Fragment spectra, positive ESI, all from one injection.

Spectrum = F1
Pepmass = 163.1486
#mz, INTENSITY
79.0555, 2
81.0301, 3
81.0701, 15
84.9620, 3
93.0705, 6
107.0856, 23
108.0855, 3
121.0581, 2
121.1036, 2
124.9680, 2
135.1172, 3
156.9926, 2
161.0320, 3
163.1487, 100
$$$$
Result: Composition C12H19+; not identified further. A better scan would help confirm this. (p = 0.95). Retention time: 7.4 min.
Fragment ions: 163.1487: C12H19+ (precursor) | 135.1172: C10H15+ (C2H4 lost) | 107.0856: C8H11+ (C4H8 lost) | 93.0705: C7H9+ (C5H10 lost) | 81.0701: C6H9+ (C6H10 lost)

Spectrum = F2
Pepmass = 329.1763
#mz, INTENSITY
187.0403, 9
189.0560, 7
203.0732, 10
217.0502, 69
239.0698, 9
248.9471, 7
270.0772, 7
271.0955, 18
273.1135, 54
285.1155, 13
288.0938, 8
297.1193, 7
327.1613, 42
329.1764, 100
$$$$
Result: C20H25O4+; most likely C20H24O4 as [M+H]+. No structure assigned. A better scan would help confirm this. (p = 0.79). Retention time: 7.6 min.
Fragment ions: 329.1764: C20H25O4+ (precursor) | 273.1135: C16H17O4+ (C4H8 lost) | 217.0502: C12H9O4+

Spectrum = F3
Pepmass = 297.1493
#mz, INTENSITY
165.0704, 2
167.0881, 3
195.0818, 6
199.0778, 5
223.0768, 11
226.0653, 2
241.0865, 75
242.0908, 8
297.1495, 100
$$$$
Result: Composition C19H21O3+; not identified further. A better scan would help confirm this. (p = 0.91). Retention time: 7.9 min.
Fragment ions: 297.1495: C19H21O3+ (precursor) | 241.0865: C15H13O3+ (C4H8 lost)

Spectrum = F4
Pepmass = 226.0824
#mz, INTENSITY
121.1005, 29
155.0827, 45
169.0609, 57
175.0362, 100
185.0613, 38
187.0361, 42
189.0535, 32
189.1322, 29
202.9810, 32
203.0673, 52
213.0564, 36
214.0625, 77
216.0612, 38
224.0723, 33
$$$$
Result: Low-mass fragments fit 169.0609 C7H9N2O3+. Retention time: 7.5 min.

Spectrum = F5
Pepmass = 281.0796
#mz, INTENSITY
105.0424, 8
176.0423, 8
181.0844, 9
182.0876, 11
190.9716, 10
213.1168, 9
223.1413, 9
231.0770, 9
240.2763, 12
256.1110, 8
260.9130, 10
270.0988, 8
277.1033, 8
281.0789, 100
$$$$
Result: Composition C15H14NaO4+; not identified further. Another ion of the same compound would help confirm this. Retention time: 7.5 min.

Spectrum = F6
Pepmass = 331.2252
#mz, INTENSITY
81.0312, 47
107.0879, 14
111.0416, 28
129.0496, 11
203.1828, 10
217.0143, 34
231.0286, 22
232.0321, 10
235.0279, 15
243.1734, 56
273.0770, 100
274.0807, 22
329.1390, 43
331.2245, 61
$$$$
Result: Best ion formula, uncertain: C19H32NaO3+. A better scan would help confirm this. Much of the strong signal is not assigned to this ion. Retention time: 7.5 min.

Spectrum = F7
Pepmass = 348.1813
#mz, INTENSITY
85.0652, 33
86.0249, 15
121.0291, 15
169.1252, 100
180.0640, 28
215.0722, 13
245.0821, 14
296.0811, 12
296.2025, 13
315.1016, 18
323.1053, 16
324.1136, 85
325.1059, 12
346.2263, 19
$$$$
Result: Best ion formula, uncertain: C19H26NO5+. A better scan would help confirm this. Much of the strong signal is not assigned to this ion. Retention time: 7.7 min.

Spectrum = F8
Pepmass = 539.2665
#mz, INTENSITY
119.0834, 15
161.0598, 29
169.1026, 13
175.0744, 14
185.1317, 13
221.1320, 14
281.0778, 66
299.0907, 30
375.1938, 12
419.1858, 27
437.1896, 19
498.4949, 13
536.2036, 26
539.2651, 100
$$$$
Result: Best ion formula, uncertain: C31H39O8+. A better scan would help confirm this. Retention time: 7.6 min.

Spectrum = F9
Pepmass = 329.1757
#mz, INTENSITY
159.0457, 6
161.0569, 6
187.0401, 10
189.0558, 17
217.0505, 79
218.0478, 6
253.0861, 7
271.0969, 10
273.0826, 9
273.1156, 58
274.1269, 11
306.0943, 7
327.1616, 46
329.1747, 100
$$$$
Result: Best ion formula, uncertain: C20H25O4+. A better scan would help confirm this. Retention time: 7.6 min.

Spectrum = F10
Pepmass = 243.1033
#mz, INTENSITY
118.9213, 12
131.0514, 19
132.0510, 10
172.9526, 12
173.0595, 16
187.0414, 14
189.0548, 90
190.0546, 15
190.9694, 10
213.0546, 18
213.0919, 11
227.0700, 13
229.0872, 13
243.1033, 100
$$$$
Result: Composition C15H15O3+; not identified further. A better scan would help confirm this. (p = 0.94). Retention time: 7.8 min.
Fragment ions: 243.1033: C15H15O3+ (precursor) | 229.0872: C14H13O3+ (CH2 lost) | 227.0700: C14H11O3+ (CH4 lost) | 213.0919: C14H13O2+ (CH2O lost) | 213.0546: C13H9O3+ (C2H6 lost) | 189.0548: C11H9O3+ (C4H6 lost) | 173.0595: C11H9O2+ (C4H6O lost)
Candidates for C15H16O4 [M+H-H2O]+, with the chance of each: 14% Auraptenol, C=C(C)C(O)Cc1c(OC)ccc2ccc(=O)oc12 | 86% something else

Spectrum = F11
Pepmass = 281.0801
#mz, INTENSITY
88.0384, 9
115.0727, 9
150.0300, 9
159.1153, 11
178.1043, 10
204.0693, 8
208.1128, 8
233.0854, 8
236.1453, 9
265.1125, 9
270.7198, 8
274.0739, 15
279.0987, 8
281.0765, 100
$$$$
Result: Low-mass fragments fit 150.0300 C6H4N3O2+. Retention time: 7.6 min.

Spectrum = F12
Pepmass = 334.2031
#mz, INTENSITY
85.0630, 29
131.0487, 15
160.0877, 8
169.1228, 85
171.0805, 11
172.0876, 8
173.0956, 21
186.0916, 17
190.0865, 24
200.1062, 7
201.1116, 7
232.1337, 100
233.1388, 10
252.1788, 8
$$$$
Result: C19H28NO4+; most likely C19H27NO4 as [M+H]+. No structure assigned. (p = 0.85). Retention time: 7.9 min.
Fragment ions: 232.1337: C14H18NO2+ | 201.1116: C10H17O4+ | 190.0865: C11H12NO2+ | 186.0916: C12H12NO+ | 173.0956: C12H13O+ | 171.0805: C12H11O+ | 169.1228: C10H17O2+ | 131.0487: C9H7O+

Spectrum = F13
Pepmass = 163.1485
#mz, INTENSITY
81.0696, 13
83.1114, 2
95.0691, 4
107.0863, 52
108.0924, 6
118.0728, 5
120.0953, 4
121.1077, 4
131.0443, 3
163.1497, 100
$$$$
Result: Composition C12H19+; not identified further. A better scan would help confirm this. (p = 0.98). Retention time: 7.5 min.
Fragment ions: 163.1497: C12H19+ (precursor) | 107.0863: C8H11+ (C4H8 lost) | 81.0696: C6H9+ (C6H10 lost)

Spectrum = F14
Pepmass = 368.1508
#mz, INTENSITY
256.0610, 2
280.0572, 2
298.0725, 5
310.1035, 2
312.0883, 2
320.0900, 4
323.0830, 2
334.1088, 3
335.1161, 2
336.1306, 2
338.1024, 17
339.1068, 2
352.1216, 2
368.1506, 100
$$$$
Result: C21H22NO5+; most likely C21H21NO5 as [M+H]+. No structure assigned. A better scan would help confirm this. (p = 0.73). Retention time: 7.7 min.
Fragment ions: 368.1506: C21H22NO5+ (precursor) | 338.1024: C19H16NO5+ (C2H6 lost) | 335.1161: C20H17NO4+• | 334.1088: C20H16NO4+ (CH6O lost) | 312.0883: C17H14NO5+ (C4H8 lost) | 298.0725: C16H12NO5+ (C5H10 lost) | 256.0610: C14H10NO4+

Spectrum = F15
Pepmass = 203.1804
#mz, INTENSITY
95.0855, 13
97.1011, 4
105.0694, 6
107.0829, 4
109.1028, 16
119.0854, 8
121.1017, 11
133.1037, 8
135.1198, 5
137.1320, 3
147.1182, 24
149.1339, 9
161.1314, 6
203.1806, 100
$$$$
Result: Composition C15H23+; not identified further. A better scan would help confirm this. Retention time: 7.4 min.

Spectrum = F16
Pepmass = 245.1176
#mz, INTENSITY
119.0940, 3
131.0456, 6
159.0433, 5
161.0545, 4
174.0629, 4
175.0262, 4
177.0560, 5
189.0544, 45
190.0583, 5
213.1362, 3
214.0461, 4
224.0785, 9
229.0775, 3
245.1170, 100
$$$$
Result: Tentatively Osthole, COc1ccc2ccc(=O)oc2c1CC=C(C)C (C15H16O3, [M+H]+). Likely class: Coumarins and derivatives. (p = 0.57). Retention time: 7.5 min.
Fragment ions: 245.1170: C15H17O3+ (precursor) | 189.0544: C11H9O3+ (C4H8 lost)
Candidates for C15H16O3 [M+H]+, with the chance of each: 57% Osthole, COc1ccc2ccc(=O)oc2c1CC=C(C)C | 4% 7-methoxy-8-(3-methylbut-3-enyl)chromen-2-one, C=C(C)CCc1c(OC)ccc2ccc(=O)oc12 | 4% 7-methoxy-8-pent-2-enylchromen-2-one, CCC=CCc1c(OC)ccc2ccc(=O)oc12 | 35% something else

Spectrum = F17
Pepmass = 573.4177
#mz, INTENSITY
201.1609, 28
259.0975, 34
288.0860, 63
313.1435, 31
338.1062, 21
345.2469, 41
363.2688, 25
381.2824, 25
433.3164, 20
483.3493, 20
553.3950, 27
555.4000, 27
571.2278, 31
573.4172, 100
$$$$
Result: Best ion formula, uncertain: C35H57O6+. Much of the strong signal is not assigned to this ion. Retention time: 7.6 min.

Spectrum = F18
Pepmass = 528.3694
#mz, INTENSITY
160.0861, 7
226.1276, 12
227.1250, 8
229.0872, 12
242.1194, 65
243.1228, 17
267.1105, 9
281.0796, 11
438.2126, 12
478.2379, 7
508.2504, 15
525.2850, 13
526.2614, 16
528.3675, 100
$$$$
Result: Best ion formula, uncertain: C32H50NO5+. Another ion of the same compound would help confirm this. Retention time: 7.6 min.

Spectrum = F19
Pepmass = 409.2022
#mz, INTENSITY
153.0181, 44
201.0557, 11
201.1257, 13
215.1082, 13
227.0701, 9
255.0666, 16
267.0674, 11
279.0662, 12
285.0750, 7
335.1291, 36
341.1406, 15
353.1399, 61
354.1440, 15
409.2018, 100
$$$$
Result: Tentatively Abyssinone V, CC(C)=CCc1cc(C2CC(=O)c3c(O)cc(O)cc3O2)cc(CC=C(C)C)c1O or a related isomer (C25H28O5, [M+H]+). (p = 0.50). Retention time: 7.7 min.
Fragment ions: 409.2018: C25H29O5+ (precursor) | 353.1399: C21H21O5+ (C4H8 lost) | 335.1291: C21H19O4+ (C4H10O lost) | 279.0662: C17H11O4+ | 227.0701: C14H11O3+ | 201.0557: C12H9O3+ | 153.0181: C7H5O4+
Candidates for C25H28O5 [M+H]+, with the chance of each: 36% Abyssinone V, CC(C)=CCc1cc(C2CC(=O)c3c(O)cc(O)cc3O2)cc(CC=C(C)C)c1O | 5% CC(C)=CCc1cc(C2CC(=O)c3c(O)cc(O)cc3O2)cc2c1OC(C)(C)CC2 | 59% something else

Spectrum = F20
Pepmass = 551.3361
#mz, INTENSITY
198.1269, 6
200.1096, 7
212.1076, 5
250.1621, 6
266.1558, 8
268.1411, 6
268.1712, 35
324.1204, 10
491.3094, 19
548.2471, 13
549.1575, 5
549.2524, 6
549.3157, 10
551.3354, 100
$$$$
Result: Composition C32H48NaO6+; not identified further. A better scan would help confirm this. Retention time: 7.6 min.

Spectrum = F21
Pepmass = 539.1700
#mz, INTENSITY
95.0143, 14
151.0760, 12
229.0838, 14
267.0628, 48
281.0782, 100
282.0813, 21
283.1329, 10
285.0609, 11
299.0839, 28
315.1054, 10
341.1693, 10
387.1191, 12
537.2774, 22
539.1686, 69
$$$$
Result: Composition C30H28NaO8+; not identified further. A better scan would help confirm this. (p = 0.93). Retention time: 7.4 min.
Fragment ions: 539.1686: C30H28NaO8+ (precursor) | 285.0609: C12H13O8+ | 283.1329: C18H19O3+ | 281.0782: C15H14NaO4+ | 267.0628: C14H12NaO4+ | 229.0838: C12H14NaO3+ | 151.0760: C9H11O2+

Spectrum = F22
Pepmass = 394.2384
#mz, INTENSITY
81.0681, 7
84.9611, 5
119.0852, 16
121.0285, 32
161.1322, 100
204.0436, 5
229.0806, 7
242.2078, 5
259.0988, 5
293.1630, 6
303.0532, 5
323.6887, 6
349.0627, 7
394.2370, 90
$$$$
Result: Best ion formula, uncertain: C25H32NO3+. (p = 0.90). Retention time: 7.4 min.
Fragment ions: 394.2370: C25H32NO3+ (precursor) | 161.1322: C12H17+ | 121.0285: C7H5O2+ | 119.0852: C9H11+

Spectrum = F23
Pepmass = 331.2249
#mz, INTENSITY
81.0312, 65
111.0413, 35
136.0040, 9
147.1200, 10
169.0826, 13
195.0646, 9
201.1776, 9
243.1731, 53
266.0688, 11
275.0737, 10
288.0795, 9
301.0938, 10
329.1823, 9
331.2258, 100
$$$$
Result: Best ion formula, uncertain: C19H32NaO3+. (p = 0.58). Retention time: 7.4 min.
Fragment ions: 331.2258: C19H32NaO3+ (precursor) | 243.1731: C15H24NaO+ (C4H8O2 lost) | 111.0413: C4H8NaO2+ | 81.0312: C3H6NaO+

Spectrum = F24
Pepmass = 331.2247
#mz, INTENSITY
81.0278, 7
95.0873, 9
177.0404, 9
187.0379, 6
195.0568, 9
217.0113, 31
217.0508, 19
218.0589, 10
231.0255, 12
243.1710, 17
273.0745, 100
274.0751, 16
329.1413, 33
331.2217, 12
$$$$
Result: Best ion formula, uncertain: C19H32NaO3+. A better scan would help confirm this. Much of the strong signal is not assigned to this ion. Retention time: 7.5 min.

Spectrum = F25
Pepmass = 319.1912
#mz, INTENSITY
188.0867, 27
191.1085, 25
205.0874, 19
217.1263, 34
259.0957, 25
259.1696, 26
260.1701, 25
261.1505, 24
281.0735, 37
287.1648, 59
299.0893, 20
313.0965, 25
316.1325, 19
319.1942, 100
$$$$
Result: Mass differences fit CH4O to 287.1648, C2H4O2 to 259.1696. Retention time: 7.5 min.

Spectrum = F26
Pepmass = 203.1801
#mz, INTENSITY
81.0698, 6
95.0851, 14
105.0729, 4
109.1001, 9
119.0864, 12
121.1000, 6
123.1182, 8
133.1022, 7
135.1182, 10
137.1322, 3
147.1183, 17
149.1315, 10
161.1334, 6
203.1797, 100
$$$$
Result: Composition C15H23+; not identified further. A better scan would help confirm this. Retention time: 7.5 min.

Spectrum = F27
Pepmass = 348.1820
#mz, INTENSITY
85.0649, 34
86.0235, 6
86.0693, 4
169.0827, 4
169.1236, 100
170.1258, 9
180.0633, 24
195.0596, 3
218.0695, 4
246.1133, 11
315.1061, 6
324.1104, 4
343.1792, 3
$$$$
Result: Low-mass fragments fit 86.0235 C3H4NO2+, 85.0649 C5H9O+. Retention time: 7.7 min.

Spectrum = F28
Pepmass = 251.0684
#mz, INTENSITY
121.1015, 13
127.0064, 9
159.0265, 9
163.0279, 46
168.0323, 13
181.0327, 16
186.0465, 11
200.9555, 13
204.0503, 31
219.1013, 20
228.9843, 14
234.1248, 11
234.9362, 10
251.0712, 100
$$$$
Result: No confident match or formula. Retention time: 7.4 min.

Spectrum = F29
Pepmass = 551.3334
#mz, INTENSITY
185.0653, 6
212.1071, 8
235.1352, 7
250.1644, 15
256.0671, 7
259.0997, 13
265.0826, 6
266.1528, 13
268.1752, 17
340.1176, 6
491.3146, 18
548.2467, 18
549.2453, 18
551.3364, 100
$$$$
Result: Composition C32H48NaO6+; not identified further. A better scan would help confirm this. Retention time: 7.6 min.

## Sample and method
Organism: Citrus sinensis
Instrument: maXis 4G
Preparation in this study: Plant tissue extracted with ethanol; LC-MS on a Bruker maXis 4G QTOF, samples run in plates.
Hlb disease rating: 4
Strain: Parson Brown
Genotype: rootstock: Sour Orange
Health: Sick
Material: Roots
Project: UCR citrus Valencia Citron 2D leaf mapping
